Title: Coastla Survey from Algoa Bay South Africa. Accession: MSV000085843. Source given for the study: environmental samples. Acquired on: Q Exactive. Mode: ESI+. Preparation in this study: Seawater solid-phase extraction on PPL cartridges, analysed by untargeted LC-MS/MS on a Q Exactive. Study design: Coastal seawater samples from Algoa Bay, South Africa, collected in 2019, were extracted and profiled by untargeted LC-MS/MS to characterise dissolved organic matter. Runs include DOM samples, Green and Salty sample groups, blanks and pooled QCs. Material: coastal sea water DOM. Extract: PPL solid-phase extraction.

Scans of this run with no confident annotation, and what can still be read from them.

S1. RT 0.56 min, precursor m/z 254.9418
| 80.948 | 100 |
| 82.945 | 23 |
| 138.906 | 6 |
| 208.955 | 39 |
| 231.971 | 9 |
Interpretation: Likely inorganic or metal-containing ion. (p = 0.80)

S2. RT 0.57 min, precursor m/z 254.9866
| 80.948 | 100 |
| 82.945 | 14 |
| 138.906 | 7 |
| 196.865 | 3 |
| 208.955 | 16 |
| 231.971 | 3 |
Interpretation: Likely inorganic or metal-containing ion. (p = 0.80)

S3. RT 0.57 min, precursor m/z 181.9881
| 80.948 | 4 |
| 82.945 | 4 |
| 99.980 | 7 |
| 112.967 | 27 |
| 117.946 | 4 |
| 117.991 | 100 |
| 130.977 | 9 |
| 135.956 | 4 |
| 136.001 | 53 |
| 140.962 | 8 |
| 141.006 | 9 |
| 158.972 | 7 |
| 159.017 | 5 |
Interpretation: Likely inorganic or metal-containing ion. A better scan would help confirm this. (p = 0.78)

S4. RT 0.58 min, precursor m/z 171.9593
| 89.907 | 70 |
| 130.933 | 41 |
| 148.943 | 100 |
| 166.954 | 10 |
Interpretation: Likely inorganic or metal-containing ion. (p = 0.80)

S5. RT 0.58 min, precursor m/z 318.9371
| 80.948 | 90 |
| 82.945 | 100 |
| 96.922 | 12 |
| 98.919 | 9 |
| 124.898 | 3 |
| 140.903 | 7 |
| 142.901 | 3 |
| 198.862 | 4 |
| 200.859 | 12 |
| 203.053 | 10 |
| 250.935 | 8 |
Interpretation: Likely inorganic or metal-containing ion. (p = 0.80)

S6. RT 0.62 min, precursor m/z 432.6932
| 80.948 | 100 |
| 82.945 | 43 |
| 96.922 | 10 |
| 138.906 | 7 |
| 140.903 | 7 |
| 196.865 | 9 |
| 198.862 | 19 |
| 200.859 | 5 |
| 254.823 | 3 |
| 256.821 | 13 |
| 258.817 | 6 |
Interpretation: Likely inorganic or metal-containing ion. (p = 0.80)

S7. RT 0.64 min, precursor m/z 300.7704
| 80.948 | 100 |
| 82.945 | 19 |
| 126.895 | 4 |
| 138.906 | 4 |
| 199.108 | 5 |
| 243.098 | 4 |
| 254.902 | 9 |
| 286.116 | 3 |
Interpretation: Likely inorganic or metal-containing ion. (p = 0.80)

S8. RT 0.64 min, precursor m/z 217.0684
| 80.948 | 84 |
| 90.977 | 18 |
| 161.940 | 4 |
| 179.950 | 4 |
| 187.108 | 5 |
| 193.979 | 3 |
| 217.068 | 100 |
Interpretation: Likely inorganic or metal-containing ion. (p = 0.80)

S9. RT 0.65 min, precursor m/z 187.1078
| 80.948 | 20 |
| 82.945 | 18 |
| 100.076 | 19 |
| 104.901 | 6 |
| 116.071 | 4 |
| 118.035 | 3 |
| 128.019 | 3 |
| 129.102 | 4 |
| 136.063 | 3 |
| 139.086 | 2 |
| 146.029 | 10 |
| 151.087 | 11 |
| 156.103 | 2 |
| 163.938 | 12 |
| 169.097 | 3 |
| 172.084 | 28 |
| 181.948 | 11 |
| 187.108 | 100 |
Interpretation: Ion formula probably C8H15N2O3+.

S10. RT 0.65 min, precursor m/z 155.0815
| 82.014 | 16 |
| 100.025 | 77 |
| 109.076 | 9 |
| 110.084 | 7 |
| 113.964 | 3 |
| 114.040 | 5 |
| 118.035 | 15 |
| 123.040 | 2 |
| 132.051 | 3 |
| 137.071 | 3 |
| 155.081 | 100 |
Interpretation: Composition C7H11N2O2+; not identified further. A better scan would help confirm this. Much of the strong signal is not assigned to this ion.

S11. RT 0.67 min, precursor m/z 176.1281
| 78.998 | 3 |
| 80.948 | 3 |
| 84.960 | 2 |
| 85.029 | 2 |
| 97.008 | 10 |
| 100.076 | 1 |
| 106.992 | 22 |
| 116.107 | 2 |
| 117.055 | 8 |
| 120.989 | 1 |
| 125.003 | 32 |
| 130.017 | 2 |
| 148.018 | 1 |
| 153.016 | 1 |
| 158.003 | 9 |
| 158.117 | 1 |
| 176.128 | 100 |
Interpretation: Composition C8H18NO3+; not identified further. A better scan would help confirm this.

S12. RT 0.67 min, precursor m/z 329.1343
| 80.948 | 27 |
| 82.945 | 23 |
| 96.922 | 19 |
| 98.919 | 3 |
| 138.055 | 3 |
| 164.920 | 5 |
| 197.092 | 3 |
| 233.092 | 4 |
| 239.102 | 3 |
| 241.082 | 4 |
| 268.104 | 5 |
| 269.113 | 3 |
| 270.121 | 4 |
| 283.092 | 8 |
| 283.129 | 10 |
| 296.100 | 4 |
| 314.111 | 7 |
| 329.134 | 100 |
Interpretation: Composition C14H21N2O7+; not identified further.

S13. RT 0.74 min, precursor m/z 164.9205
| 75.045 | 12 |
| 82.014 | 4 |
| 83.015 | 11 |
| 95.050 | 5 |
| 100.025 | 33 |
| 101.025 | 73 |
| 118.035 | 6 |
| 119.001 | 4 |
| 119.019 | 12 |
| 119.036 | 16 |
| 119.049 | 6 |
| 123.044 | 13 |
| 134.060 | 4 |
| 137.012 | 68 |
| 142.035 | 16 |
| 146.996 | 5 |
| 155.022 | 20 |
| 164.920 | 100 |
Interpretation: Formula: undetermined. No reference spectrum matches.

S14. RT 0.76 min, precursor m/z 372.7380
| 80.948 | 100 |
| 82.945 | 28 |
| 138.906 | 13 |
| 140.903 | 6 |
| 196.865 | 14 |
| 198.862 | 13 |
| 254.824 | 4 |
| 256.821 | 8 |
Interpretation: Likely inorganic or metal-containing ion. (p = 0.80)

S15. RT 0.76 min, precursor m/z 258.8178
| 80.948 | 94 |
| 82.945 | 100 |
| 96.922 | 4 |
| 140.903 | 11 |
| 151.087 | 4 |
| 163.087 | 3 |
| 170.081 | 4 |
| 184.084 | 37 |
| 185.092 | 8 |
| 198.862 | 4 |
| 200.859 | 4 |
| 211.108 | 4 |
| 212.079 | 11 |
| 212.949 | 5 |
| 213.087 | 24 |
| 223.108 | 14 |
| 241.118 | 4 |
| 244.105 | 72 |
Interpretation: Likely inorganic or metal-containing ion. A better scan would help confirm this. (p = 0.78)

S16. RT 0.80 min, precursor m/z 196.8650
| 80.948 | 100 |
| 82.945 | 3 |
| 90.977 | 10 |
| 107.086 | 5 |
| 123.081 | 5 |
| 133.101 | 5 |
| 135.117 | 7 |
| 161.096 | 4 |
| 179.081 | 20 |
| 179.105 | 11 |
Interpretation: Formula: undetermined. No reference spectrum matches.

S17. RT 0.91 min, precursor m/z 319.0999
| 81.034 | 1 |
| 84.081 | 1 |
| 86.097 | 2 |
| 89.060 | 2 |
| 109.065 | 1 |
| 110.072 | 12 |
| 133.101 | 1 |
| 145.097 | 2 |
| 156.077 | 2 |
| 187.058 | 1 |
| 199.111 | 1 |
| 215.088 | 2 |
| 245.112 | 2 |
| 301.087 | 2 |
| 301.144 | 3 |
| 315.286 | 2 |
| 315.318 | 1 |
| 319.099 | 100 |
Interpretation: Mass differences fit C5H8O4 to 187.058. Fragments with one fitting formula: 156.077 C6H10N3O2+, 145.097 C6H13N2O2+, 133.101 C10H13+, 110.072 C5H8N3+, 109.065 C7H9O+, 89.060 C4H9O2+, 86.097 C5H12N+, 84.081 C5H10N+, 81.034 C5H5O+. Ranked ion formulas (unconfirmed): C15H13F2N4O2+ 0.16. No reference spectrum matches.

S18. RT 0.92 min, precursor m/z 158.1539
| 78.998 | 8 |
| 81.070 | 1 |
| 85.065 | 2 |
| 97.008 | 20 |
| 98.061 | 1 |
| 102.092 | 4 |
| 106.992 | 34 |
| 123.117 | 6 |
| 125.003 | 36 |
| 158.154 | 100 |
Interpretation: Ion formula probably C9H20NO+. A better scan would help confirm this.

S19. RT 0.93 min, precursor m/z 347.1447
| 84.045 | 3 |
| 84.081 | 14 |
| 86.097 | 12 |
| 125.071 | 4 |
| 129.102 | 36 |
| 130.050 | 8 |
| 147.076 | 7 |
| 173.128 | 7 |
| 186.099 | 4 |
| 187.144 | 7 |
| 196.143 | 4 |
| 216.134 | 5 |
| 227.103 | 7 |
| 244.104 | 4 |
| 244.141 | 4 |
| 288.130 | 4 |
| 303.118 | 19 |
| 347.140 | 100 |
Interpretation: Fragments with one fitting formula: 147.076 C5H11N2O3+, 130.050 C5H8NO3+, 129.102 C6H13N2O+, 86.097 C5H12N+, 84.081 C5H10N+, 84.045 C4H6NO+. Ranked ion formulas (unconfirmed): C14H23N2O8+ 0.46. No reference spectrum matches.

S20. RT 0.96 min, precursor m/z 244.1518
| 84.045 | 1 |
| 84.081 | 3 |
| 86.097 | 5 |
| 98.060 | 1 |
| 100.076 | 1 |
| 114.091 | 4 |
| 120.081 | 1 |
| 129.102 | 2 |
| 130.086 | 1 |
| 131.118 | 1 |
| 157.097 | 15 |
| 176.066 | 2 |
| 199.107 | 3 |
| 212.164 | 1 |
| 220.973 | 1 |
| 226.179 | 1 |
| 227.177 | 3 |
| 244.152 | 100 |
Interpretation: Composition C10H23NNaO4+; not identified further. This ion alone may not settle the call.

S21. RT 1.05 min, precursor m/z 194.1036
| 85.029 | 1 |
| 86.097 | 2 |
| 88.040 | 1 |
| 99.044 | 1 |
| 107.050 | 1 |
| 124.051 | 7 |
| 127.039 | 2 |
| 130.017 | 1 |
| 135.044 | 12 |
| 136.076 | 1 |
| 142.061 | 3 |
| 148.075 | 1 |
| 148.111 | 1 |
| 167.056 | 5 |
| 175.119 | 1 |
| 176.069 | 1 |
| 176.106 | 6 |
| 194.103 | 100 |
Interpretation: Ion formula probably C8H12N5O+.

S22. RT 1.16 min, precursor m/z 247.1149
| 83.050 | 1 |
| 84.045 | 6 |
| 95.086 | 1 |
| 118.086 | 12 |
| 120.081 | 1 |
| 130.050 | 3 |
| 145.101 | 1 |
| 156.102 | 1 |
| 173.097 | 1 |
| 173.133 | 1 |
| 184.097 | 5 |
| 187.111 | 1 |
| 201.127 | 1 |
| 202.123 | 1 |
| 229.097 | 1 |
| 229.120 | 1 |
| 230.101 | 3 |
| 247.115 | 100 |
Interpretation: Fragments with one fitting formula: 156.102 C8H14NO2+, 145.101 C11H13+, 120.081 C8H10N+, 118.086 C5H12NO2+. Formula: undetermined. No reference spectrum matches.

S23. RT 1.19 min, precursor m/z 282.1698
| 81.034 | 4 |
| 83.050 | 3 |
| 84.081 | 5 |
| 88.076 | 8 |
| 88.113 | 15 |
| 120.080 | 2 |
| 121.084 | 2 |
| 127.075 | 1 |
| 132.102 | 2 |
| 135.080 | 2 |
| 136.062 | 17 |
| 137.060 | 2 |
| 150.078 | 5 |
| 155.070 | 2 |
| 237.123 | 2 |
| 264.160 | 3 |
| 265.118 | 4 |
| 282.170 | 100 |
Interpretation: Composition C15H24NO4+; not identified further. A better scan would help confirm this. (p = 0.94).
Assigned peaks: 81.034 = C5H5O+ | 83.050 = C5H7O+ | 84.081 = C5H10N+ | 88.076 = C4H10NO+ | 88.113 = C5H14N+ | 120.080 = C8H10N+ | 127.075 = C7H11O2+ | 132.102 = C6H14NO2+ | 135.080 = C9H11O+ | 137.060 = C8H9O2+ | 155.070 = C8H11O3+ | 264.160 = C15H22NO3+ (loss of H2O) | 282.170 = C15H24NO4+ (precursor)

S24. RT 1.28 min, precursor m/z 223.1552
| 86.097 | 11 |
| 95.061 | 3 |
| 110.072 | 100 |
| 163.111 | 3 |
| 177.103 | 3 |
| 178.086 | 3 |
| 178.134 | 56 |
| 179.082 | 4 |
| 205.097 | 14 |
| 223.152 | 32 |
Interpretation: [M+H]+ of C11H18N4O; a weak lead is 2-amino-N-cyclopentyl-3-(1H-imidazol-5-yl)propanamide, NC(Cc1cnc[nH]1)C(=O)NC1CCCC1 or something close to it. (p = 0.52).
Assigned peaks: 86.097 = C5H12N+ | 110.072 = C5H8N3+ | 178.134 = C10H16N3+ (loss of CH3NO)
Possible structures for C11H18N4O [M+H]+ (probability): 2-amino-N-cyclopentyl-3-(1H-imidazol-5-yl)propanamide, NC(Cc1cnc[nH]1)C(=O)NC1CCCC1: 0.22 | 2-(cyclopentylamino)-3-(1H-imidazol-5-yl)propanamide, NC(=O)C(Cc1cnc[nH]1)NC1CCCC1: 0.11 | 2-amino-3-(1H-imidazol-5-yl)-1-piperidin-1-ylpropan-1-one, NC(Cc1cnc[nH]1)C(=O)N1CCCCC1: 0.05 | other: 0.62

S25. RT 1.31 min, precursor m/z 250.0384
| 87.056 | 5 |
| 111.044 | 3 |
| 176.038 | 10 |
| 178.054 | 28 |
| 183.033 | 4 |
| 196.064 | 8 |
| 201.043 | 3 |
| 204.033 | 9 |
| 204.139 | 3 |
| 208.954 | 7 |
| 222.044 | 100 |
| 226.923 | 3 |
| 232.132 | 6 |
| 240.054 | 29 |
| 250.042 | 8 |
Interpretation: Reads as calcium adduct ion (CaC10H12NO4+). (p = 0.94)
